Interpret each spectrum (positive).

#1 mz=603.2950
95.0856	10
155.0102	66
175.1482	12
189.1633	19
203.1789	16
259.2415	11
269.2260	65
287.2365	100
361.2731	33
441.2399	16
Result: Tentative composition C29H48O11P+. Retention 9.8 min.
Peak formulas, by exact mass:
  441.2399 C23H38O6P+
  361.2731 C23H37O3+
  287.2365 C20H31O+
  269.2260 C20H29+
  259.2415 C19H31+
  203.1789 C15H23+
  189.1633 C14H21+
  175.1482 C13H19+
  155.0102 C3H8O5P+
  95.0856 C7H11+

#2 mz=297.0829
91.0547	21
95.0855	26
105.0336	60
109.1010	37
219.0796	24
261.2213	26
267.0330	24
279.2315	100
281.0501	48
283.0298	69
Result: By mass alone: 95.0855 C7H11+, 91.0547 C7H7+. Retention 10.1 min.

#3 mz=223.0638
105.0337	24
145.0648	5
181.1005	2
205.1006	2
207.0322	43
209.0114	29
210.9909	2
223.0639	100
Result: Likely siloxane background ion. Retention 9.6 min.

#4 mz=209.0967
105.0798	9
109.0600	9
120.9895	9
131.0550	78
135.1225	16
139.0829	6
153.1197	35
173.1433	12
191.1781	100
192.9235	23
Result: Tentative composition C15H13O+. This scan alone may not settle the call. Some main peaks are unassigned, so the spectrum may be mixed. Retention 9.8 min.

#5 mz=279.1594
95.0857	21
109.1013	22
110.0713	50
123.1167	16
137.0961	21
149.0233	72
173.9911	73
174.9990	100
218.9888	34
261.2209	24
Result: Tentative composition C16H23O4+. Retention 9.7 min.

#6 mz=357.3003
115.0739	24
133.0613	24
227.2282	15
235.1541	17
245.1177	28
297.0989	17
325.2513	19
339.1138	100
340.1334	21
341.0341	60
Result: Tentative composition C21H41O4+. This scan alone may not settle the call. Retention 9.7 min.

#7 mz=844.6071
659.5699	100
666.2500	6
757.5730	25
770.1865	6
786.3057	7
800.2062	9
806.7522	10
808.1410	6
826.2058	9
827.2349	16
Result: A weak lead: PS 40:2, C46H86NO10P, [M+H]+. This scan alone may not settle the call. Retention 9.6 min.
Peak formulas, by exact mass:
  757.5730 C43H82O8P+

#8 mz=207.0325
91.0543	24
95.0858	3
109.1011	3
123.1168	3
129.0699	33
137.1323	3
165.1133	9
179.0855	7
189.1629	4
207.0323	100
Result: By mass alone: 91.0543 C7H7+. Retention 9.5 min.

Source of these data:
Organism: Homo sapiens
MS platform: LTQ Orbitrap Velos
Sample: material: cultured lung cells, lipid extract; extract: MPLEx chloroform/methanol, organic phase (lipids); time: 36 h; treatment: mock infection; method: lipidomics LC-MS/MS, positive mode, C18 column, LTQ Orbitrap Velos; strain: Calu-3
Project: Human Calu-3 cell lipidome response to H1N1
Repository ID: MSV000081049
